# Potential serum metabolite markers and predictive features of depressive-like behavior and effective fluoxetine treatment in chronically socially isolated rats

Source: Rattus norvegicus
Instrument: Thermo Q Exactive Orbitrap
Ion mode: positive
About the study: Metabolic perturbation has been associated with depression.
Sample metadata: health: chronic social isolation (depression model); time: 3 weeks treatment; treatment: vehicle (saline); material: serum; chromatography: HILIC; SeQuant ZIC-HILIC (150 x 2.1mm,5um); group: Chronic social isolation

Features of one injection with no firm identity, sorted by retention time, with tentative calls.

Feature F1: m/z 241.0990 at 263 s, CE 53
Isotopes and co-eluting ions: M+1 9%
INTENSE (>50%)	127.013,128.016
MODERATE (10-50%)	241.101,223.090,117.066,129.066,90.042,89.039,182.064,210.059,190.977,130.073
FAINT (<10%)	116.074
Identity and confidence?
Reads as iron adduct ion (FeC10H21N2O+). A better scan would help confirm this.

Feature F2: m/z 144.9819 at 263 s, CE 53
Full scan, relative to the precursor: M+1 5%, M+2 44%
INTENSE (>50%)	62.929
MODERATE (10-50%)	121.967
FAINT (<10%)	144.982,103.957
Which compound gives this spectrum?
Likely inorganic or metal-containing ion.

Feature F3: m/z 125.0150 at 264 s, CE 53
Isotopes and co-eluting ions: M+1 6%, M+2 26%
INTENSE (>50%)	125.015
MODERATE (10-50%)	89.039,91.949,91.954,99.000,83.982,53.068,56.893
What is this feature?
Ion formula C7H6Cl+; adduct and structure open. A better scan would help confirm this.

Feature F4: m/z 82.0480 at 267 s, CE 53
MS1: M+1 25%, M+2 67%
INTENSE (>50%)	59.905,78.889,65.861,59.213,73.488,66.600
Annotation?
Ion formula C4H5N2+; adduct and structure open. What was isolated is the M+1 isotope of that ion.

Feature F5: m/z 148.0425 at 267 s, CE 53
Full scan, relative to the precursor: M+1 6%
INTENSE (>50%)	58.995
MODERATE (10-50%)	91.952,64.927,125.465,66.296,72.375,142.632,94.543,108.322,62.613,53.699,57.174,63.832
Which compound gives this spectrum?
Tentative composition C5H10NO2S+. Some main peaks are unassigned, so the spectrum may be mixed.

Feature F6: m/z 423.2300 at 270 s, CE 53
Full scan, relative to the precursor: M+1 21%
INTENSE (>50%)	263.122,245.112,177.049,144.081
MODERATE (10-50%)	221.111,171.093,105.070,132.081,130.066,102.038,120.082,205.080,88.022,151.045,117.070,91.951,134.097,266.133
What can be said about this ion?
Ranked ion formulas (unconfirmed): C22H35N2O4S+ (91% of fragment height). If right, neutral C22H34N2O4S, [M+H]+. If C22H35N2O4S+: fragment formulas: 263.122 C14H19N2OS+, 245.112 C14H17N2S+, 221.111 C12H17N2S+, 205.080 C11H13N2S+, 177.049 C9H9N2S+, 171.093 C11H11N2+, 144.081 C10H10N+, 134.097 C9H12N+, 132.081 C9H10N+, 130.066 C9H8N+, 120.082 C8H10N+, 117.070 C9H9+, 105.070 C8H9+, 102.038 C4H8NS+, 88.022 C3H6NS+. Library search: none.

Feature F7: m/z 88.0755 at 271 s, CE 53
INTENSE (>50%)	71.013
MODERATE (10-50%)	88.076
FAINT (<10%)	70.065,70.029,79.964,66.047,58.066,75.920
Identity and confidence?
Tentative composition C4H10NO+. May be an in-source fragment. Some main peaks are unassigned, so the spectrum may be mixed. The spectrum may be mixed.

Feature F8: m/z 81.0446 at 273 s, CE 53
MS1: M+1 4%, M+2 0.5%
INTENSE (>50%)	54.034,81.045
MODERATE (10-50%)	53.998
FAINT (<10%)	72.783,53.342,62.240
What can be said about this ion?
Likely formula C4H4N2 ([M+H]+, ion C4H5N2+).
Structure candidates for C4H4N2 [M+H]+, most likely first: Pyrimidine, c1cncnc1, p=0.29; Pyridazine, c1ccnnc1, p=0.07; Pyrazine, c1cnccn1, p=0.07; other, p=0.57
Fragment ions: 54.034 = C3H4N+ loss of HCN; 81.045 = C4H5N2+ precursor

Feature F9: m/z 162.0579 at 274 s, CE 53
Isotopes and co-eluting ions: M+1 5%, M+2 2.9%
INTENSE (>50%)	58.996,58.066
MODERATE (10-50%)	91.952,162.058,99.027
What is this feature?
Likely formula C6H11NO2S ([M+H]+, ion C6H12NO2S+). Likely class: Carboxylic acids and derivatives.
Structure candidates for C6H11NO2S [M+H]+, most likely first: CC1(C)NC(C(=O)O)CS1, p=0.11; 2-ethyl-1,3-thiazolidine-4-carboxylic acid, CCC1NC(C(=O)O)CS1, p=0.10; allyl cysteine, C=CCNC(CS)C(=O)O, p=0.03; other, p=0.76
Fragment ions: 58.066 = C3H8N+; 58.996 = C2H3S+; 99.027 = C5H7S+ loss of CH5NO2; 162.058 = C6H12NO2S+ precursor

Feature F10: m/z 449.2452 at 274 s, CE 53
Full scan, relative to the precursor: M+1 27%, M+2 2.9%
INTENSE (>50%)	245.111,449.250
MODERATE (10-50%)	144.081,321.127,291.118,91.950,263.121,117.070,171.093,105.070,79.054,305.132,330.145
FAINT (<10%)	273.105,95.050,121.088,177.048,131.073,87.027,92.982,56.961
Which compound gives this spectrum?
Ranked ion formulas (unconfirmed): C24H37N2O4S+ (77% of fragment height). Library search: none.

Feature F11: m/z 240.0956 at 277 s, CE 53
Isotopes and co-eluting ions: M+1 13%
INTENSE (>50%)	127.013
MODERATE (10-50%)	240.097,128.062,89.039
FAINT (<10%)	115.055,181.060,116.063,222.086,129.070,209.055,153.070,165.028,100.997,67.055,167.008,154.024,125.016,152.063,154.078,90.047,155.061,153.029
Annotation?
Ion formula C13H17ClNO+; adduct and structure open. What was isolated is the M+2 isotope of that ion.

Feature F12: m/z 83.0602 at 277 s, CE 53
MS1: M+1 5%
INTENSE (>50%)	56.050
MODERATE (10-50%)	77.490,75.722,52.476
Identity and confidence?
Ion formula C4H7N2+; adduct and structure open. A better scan would help confirm this. Some main peaks are unassigned, so the spectrum may be mixed.

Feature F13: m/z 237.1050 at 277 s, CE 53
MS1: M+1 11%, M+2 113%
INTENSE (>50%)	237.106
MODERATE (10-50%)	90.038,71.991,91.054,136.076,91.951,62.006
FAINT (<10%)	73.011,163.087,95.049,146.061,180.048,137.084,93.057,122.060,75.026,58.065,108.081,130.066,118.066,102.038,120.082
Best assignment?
[M+H]+ of C12H16N2OS; a weak lead is 4-(5,6-dihydro-4H-1,3-thiazin-2-ylamino)-3,5-dimethylphenol, Cc1cc(O)cc(C)c1NC1=NCCCS1 or something close to it.
Structure candidates for C12H16N2OS [M+H]+, most likely first: 4-(5,6-dihydro-4H-1,3-thiazin-2-ylamino)-3,5-dimethylphenol, Cc1cc(O)cc(C)c1NC1=NCCCS1, p=0.41; 3-(5,6-dihydro-4H-1,3-thiazin-2-ylamino)-2,4-dimethylphenol, Cc1ccc(O)c(C)c1NC1=NCCCS1, p=0.14; other, p=0.45
Fragment ions: 58.065 = C3H8N+; 62.006 = CH4NS+; 71.991 = C2H2NS+; 73.011 = C3H5S+; 75.026 = C3H7S+; 90.038 = C3H8NS+; 91.054 = C7H7+; 93.057 = C6H7N+•; 95.049 = C6H7O+; 102.038 = C4H8NS+; 108.081 = C7H10N+; 118.066 = C8H8N+; 120.082 = C8H10N+; 122.060 = C7H8NO+; 130.066 = C9H8N+; 136.076 = C8H10NO+; 137.084 = C8H11NO+•; 146.061 = C9H8NO+ loss of C3H9NS; 163.087 = C9H11N2O+ loss of C3H6S; 180.048 = C9H10NOS+ loss of C3H7N; 237.106 = C12H17N2OS+ precursor

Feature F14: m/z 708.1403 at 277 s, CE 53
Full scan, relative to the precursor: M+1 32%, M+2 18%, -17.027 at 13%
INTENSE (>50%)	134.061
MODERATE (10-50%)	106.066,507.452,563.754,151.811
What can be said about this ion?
Ranked ion formulas (unconfirmed): C30H30NO19+ (56% of fragment height); C41H27NO9P+ (56% of fragment height). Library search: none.

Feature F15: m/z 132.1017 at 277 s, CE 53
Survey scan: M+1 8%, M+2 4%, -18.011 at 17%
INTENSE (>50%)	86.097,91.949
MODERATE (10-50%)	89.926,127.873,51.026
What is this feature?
Likely formula C6H13NO2 ([M+H]+, ion C6H14NO2+).

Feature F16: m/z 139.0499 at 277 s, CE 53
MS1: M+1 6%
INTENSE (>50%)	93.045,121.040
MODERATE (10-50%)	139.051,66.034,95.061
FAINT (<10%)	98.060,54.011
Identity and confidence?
Tentatively Urocanic acid, O=C(O)C=Cc1cnc[nH]1 (C6H6N2O2, [M+H]+). Likely class: Azoles.
Structure candidates for C6H6N2O2 [M+H]+, most likely first: Urocanic acid, O=C(O)C=Cc1cnc[nH]1, p=0.61; other, p=0.39
Fragment ions: 66.034 = C4H4N+ loss of C2H3NO2; 93.045 = C5H5N2+ loss of CH2O2; 95.061 = C5H7N2+ loss of CO2; 121.040 = C6H5N2O+ loss of H2O; 139.051 = C6H7N2O2+ precursor

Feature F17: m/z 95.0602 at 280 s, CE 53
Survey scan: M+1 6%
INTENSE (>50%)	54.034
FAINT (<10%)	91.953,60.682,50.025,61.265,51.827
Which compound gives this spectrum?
Ion formula C5H7N2+; adduct and structure open. May be an in-source fragment.
Fragment ions: 54.034 = C3H4N+ loss of C2H3N

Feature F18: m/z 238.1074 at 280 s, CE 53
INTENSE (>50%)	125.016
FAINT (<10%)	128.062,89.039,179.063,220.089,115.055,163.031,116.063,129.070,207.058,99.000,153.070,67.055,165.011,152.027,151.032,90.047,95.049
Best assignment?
No formula scored well. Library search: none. The spectrum may be mixed.

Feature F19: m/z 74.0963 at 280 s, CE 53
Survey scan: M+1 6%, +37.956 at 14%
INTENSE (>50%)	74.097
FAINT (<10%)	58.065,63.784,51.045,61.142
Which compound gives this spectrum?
Ion formula C4H12N+; adduct and structure open. A better scan would help confirm this.

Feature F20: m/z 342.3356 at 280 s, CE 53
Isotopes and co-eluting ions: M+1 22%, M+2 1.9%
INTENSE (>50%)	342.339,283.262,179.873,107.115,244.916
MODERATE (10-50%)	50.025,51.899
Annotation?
Tentative composition C21H44NO2+. A better scan would help confirm this.

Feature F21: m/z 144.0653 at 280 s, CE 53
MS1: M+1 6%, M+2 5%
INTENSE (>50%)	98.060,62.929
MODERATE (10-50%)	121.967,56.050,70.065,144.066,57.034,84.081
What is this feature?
Tentative composition C6H10NO3+.
Structure candidates for C6H9NO3 [M+H]+, most likely first: 2,5-dimethyl-4,5-dihydro-1,3-oxazole-4-carboxylic acid, CC1=NC(C(=O)O)C(C)O1, p=0.25; CC1=NC(C(=O)O)CCO1 (in silico), p=0.07; O=C1CCCC(C(=O)O)N1, p=0.04; other, p=0.64
Fragment ions: 56.050 = C3H6N+ loss of C3H4O3; 57.034 = C3H5O+ loss of C3H5NO2; 70.065 = C4H8N+ loss of C2H2O3; 98.060 = C5H8NO+ loss of CH2O2; 144.066 = C6H10NO3+ precursor

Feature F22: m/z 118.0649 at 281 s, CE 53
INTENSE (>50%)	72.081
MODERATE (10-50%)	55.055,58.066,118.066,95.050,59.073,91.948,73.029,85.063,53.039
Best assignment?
Ion formula C8H8N+; adduct and structure open. Some main peaks are unassigned, so the spectrum may be mixed. The spectrum may be mixed.
